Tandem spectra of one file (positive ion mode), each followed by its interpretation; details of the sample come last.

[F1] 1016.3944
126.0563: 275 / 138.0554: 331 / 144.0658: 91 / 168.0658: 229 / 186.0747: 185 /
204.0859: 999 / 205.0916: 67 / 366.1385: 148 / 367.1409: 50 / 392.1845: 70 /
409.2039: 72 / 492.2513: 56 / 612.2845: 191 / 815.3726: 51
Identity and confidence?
Ion C41H66N3O26+, likely [M+NH4]+ of C41H62N2O26; structure open. Estimated probability 0.74. Retention 157 s.
Peak assignments: 138.0554 = C7H8NO2+ | 144.0658 = C6H10NO3+ | 168.0658 = C8H10NO3+ | 204.0859 = C8H14NO5+ | 366.1385 = C14H24NO10+ | 392.1845 = C24H26NO4+

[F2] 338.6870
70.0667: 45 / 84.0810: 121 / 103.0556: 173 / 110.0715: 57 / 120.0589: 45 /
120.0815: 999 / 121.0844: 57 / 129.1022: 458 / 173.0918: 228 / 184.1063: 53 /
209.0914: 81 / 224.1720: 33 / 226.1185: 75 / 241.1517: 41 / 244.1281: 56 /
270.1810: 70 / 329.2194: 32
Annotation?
Small ions: 120.0815 C8H10N+, 84.0810 C5H10N+. Commonly read as 120.0815 (phenylalanine immonium), though other structures fit. Formula: undetermined. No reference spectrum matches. Retention 167 s.

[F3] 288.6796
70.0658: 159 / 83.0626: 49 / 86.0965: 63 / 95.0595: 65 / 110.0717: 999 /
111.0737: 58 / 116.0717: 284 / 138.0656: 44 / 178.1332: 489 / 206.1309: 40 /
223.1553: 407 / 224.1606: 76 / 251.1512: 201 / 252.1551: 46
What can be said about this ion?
Small ions: 86.0965 C5H12N+, 70.0658 C4H8N+. Commonly read as 70.0658 (proline immonium), though other structures fit. Formula: undetermined. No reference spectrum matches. Retention 193 s.

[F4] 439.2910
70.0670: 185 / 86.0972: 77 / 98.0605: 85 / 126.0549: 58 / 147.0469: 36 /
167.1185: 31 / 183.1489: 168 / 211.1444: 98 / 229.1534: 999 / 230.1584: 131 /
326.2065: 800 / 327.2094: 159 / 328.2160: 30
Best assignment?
Ion C22H39N4O5+, likely [M+H]+ of C22H38N4O5; structure open. Retention 196 s.

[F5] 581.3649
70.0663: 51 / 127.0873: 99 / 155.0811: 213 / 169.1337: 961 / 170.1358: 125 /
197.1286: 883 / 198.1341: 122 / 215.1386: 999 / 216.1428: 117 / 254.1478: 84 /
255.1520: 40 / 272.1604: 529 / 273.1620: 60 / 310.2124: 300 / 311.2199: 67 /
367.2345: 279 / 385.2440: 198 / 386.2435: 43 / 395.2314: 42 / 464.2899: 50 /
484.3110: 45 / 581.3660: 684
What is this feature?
Tentatively CC(C)CC(NC(=O)C(NC(=O)C1CCCN1)C(C)C)C(=O)NCC(=O)N1CCCC1C(=O)NC(C(=O)O)C(C)C or a related isomer (C28H48N6O7, [M+H]+). Estimated probability 0.51. Retention 200 s.
Peak assignments: 127.0873 = C6H11N2O+ | 155.0811 = C7H11N2O2+ | 169.1337 = C9H17N2O+ | 197.1286 = C10H17N2O2+ | 215.1386 = C10H19N2O3+ | 272.1604 = C12H22N3O4+ | 310.2124 = C16H28N3O3+ | 311.2199 = C14H27N6O2+ | 367.2345 = C18H31N4O4+ | 385.2440 = C18H33N4O5+ | 386.2435 = C22H32N3O3+ | 484.3110 = C23H42N5O6+ | 581.3660 = C28H49N6O7+ precursor
Ranked candidates for C28H48N6O7 [M+H]+: CC(C)CC(NC(=O)C(NC(=O)C1CCCN1)C(C)C)C(=O)NCC(=O)N1CCCC1C(=O)NC(C(=O)O)C(C)C 0.20 | none of these 0.80

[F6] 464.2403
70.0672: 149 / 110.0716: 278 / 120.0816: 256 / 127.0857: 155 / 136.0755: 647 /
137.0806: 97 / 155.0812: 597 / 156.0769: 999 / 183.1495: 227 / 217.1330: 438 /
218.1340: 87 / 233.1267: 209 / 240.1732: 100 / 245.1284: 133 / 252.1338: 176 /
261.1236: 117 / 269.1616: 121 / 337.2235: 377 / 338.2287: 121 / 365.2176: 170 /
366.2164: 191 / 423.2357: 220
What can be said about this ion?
Small ions: 156.0769 C6H10N3O2+, 120.0816 C8H10N+. Commonly read as 120.0816 (phenylalanine immonium), though other structures fit. Formula: undetermined. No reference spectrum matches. Retention 203 s.

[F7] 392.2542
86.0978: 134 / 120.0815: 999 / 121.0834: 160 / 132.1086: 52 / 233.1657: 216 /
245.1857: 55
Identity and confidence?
Tentatively Phe-Leu-Ile, CCC(C)C(NC(=O)C(CC(C)C)NC(=O)C(N)Cc1ccccc1)C(=O)O or a related isomer (C21H33N3O4, [M+H]+). Likely class: Polypeptides. Estimated probability 0.53. Retention 227 s.
Peak assignments: 120.0815 = C8H10N+ | 233.1657 = C14H21N2O+ | 245.1857 = C12H25N2O3+

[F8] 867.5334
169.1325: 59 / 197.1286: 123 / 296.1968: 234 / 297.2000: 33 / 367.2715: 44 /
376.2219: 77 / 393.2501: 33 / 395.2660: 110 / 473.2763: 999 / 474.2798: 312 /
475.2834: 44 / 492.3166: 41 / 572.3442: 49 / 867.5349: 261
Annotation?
Ion C45H71N8O9+, likely [M+H]+ of C45H70N8O9; structure open. Estimated probability 0.81. Retention 263 s.
Peak assignments: 197.1286 = C10H17N2O2+ | 296.1968 = C15H26N3O3+ | 367.2715 = C19H35N4O3+ | 572.3442 = C30H46N5O6+ | 867.5349 = C45H71N8O9+ precursor

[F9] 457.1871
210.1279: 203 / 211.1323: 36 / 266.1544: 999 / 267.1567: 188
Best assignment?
Tentative formulas, best first: C26H25N4O4+ (score 0.29, explains 100%). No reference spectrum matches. Retention 326 s.

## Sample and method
Sample origin: Homo sapiens
Mass spectrometer: impact
Run details: treatment: surgery (ileocolonic resection or colectomy); clinical group: Crohn's disease; material: feces
Title: SEED Grants - IBD Fecal
Tags: GNPS, IBD, Fecal, Metabolomics
